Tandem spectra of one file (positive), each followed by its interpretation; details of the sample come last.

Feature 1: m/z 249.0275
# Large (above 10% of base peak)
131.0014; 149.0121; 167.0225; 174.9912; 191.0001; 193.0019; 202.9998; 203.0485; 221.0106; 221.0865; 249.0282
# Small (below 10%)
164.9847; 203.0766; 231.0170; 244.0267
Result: Reads as metal adduct ion. RT 90 s.

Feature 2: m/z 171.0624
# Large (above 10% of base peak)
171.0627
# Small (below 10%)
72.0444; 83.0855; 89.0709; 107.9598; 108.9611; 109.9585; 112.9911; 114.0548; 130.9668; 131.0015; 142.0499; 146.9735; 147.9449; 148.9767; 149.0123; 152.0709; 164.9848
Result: Ion formula probably C6H12NaO4+. Another ion of the same compound would help confirm this. RT 88 s.

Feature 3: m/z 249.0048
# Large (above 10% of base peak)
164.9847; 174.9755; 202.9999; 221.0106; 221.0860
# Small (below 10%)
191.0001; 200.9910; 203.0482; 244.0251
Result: Neutral losses: CO to 221.0106, CH2O2 to 202.9999. Tentative formulas, best first: C11H6ClN2O3+, score 0.30. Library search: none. RT 76 s.

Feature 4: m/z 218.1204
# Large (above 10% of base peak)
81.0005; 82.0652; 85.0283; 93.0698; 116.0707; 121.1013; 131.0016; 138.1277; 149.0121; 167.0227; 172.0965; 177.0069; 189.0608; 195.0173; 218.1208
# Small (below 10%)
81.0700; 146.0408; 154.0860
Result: Ion formula probably C10H20NO2S+. RT 80 s.
Possible structures for C10H19NO2S [M+H]+ (probability): 9-methylsulfonylnonanenitrile, CS(=O)(=O)CCCCCCCCC#N (44%); other (56%)

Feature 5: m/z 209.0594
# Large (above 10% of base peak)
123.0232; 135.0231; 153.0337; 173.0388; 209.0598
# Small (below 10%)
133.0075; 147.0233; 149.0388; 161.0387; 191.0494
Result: Neutral losses: 2 H2O to 173.0388. Tentative formulas, best first: C14H9O2+, score 0.87. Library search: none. RT 79 s.

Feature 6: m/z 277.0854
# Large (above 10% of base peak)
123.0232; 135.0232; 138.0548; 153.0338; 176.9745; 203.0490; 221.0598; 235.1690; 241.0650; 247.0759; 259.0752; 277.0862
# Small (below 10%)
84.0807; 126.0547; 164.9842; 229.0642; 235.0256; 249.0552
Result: Neutral losses: H2O to 259.0752, CH2O to 247.0759, 2 H2O to 241.0650. Low-mass fragments fit 138.0548 C7H8NO2+, 126.0547 C6H8NO2+, 84.0807 C5H10N+. No formula scored well. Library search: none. RT 82 s.

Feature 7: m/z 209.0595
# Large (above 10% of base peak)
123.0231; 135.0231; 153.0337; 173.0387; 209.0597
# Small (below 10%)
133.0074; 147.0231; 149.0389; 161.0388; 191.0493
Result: Neutral losses: H2O to 191.0493, 2 H2O to 173.0387. Tentative formulas, best first: C14H9O2+, score 0.87. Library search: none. RT 84 s.

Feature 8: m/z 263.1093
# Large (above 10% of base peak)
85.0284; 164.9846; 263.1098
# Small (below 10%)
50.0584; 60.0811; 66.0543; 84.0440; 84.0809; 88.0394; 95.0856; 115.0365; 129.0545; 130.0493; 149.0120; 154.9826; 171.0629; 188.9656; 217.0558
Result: Low-mass fragments fit 130.0493 C5H8NO3+, 85.0284 C4H5O2+, 60.0811 C3H10N+. No formula scored well. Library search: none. RT 76 s.

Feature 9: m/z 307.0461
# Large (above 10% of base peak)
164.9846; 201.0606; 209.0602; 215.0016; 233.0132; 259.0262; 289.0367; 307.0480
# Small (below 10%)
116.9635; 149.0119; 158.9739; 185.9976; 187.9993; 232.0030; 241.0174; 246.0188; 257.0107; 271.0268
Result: Neutral losses: H2O to 289.0367. Tentative formulas, best first: C10H12N4NaO4S+, score 0.11; C11H15O8S+, score 0.10. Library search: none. RT 76 s.

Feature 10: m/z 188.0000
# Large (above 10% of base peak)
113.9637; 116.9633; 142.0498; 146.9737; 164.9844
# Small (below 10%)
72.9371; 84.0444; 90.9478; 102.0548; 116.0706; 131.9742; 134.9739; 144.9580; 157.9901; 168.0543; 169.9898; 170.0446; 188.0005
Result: Reads as inorganic or metal-containing ion. RT 79 s.

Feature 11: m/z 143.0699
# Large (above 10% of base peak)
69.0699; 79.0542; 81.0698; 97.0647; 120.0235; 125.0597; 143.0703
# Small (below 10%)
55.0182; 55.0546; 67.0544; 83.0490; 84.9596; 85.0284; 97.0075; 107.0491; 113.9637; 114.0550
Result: Neutral losses: H2O to 125.0597, CH2O2 to 97.0647, CH2O2 + H2O to 79.0542, C2H2O3 to 69.0699. Ion formula C7H11O3+; adduct and structure open. A better scan would help confirm this. RT 84 s.

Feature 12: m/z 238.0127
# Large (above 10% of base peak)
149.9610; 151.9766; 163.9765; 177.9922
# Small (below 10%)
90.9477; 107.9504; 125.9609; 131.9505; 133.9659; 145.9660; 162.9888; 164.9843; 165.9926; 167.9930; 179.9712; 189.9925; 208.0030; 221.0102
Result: Reads as inorganic or metal-containing ion. RT 79 s.

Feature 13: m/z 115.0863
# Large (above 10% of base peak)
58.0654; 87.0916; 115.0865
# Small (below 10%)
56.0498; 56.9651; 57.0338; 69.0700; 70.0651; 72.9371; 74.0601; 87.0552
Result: Neutral losses: CO to 87.0916. Fragment formulas: 87.0916 C4H11N2+, 87.0552 C3H7N2O+, 58.0654 C3H8N+, 56.0498 C3H6N+. Tentatively 1,3-Dimethyl-2-imidazolidinone, CN1CCN(C)C1=O (C5H10N2O, [M+H]+). RT 84 s.
Possible structures for C5H10N2O [M+H]+ (probability): 1,3-Dimethyl-2-imidazolidinone, CN1CCN(C)C1=O (67%); 1-methylpiperazin-2-one, CN1CCNCC1=O (7%); other (26%)

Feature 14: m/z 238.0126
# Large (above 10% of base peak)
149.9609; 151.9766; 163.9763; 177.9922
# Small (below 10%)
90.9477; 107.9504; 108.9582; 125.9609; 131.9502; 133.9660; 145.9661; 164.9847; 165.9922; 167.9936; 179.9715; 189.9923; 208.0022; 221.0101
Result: Reads as inorganic or metal-containing ion. RT 91 s.

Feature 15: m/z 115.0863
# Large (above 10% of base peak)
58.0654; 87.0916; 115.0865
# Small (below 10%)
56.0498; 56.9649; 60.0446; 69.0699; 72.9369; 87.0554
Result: Neutral losses: CO to 87.0916. Tentatively 1,3-Dimethyl-2-imidazolidinone, CN1CCN(C)C1=O (C5H10N2O, [M+H]+). RT 90 s.
Possible structures for C5H10N2O [M+H]+ (probability): 1,3-Dimethyl-2-imidazolidinone, CN1CCN(C)C1=O (68%); 1-methylpiperazin-2-one, CN1CCNCC1=O (7%); other (25%)

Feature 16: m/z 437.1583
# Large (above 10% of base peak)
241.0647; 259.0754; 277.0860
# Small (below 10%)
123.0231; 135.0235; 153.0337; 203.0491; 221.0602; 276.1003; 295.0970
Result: Tentative formulas, best first: C20H30NaO7S+, score 0.47. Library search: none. RT 78 s.

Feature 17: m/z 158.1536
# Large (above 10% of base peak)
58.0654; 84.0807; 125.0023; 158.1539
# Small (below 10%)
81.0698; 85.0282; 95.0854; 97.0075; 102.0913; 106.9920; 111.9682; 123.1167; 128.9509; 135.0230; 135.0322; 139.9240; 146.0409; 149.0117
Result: Neutral losses: C4H8 to 102.0913. Tentatively 2,2,6,6-Tetramethyl-4-piperidinol, CC1(C)CC(O)CC(C)(C)N1 (C9H19NO, [M+H]+). A better scan would help confirm this. RT 89 s.
Possible structures for C9H19NO [M+H]+ (probability): 2,2,6,6-Tetramethyl-4-piperidinol, CC1(C)CC(O)CC(C)(C)N1 (59%); other (41%)

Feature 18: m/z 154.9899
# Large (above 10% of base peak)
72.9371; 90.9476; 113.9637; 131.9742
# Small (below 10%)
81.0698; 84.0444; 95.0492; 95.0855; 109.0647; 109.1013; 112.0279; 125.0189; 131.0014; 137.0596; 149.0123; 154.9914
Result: Reads as inorganic or metal-containing ion. RT 85 s.

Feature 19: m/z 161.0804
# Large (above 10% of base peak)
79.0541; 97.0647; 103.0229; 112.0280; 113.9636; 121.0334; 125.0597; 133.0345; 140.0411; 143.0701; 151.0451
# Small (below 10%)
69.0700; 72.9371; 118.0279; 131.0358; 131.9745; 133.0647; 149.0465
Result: Neutral losses: H2O to 143.0701, 2 H2O to 125.0597, CH2O2 + H2O to 97.0647. Main product ions: 143.0701 C7H11O3+, 125.0597 C7H9O2+. C7H13O4+; most likely C7H12O4 as [M+H]+. No structure assigned. Some main peaks are unassigned, so the spectrum may be mixed. RT 91 s.

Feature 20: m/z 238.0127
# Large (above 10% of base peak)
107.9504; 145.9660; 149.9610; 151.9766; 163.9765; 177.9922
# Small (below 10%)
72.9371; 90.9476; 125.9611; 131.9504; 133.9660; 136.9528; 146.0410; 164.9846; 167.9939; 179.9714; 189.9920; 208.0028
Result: Reads as inorganic or metal-containing ion. RT 85 s.

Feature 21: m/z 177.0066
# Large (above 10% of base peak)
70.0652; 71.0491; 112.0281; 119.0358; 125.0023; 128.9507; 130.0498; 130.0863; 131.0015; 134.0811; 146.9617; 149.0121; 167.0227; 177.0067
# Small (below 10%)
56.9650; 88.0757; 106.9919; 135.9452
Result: Reads as metal adduct ion. RT 84 s.

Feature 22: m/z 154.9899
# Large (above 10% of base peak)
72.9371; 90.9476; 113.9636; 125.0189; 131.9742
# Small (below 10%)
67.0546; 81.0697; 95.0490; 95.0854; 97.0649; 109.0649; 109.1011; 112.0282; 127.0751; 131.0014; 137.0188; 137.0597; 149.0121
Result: Reads as inorganic or metal-containing ion. RT 79 s.

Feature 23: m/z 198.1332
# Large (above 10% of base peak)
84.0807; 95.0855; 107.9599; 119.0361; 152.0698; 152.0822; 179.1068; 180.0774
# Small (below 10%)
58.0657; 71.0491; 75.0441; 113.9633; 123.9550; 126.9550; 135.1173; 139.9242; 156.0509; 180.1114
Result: Ion formula probably C7H20NO5+. A better scan would help confirm this. RT 81 s.

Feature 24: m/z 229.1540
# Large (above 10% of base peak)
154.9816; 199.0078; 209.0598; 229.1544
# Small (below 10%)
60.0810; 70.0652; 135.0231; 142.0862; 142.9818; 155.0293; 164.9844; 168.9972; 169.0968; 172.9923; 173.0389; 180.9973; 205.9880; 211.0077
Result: Ion formula C11H21N2O3+; adduct and structure open. A better scan would help confirm this. RT 78 s.

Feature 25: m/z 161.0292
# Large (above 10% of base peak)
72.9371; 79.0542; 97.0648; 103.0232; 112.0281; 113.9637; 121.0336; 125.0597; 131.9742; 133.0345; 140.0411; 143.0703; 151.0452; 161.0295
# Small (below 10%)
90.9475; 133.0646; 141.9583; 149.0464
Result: Reads as magnesium adduct ion (MgC5H8NO2Na+). RT 88 s.

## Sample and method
Species: Ursus arctos
Acquired on: Q Exactive
Material: feces
Extract: 50% methanol
Method: LC-MS/MS, Q Exactive, DDA
Title: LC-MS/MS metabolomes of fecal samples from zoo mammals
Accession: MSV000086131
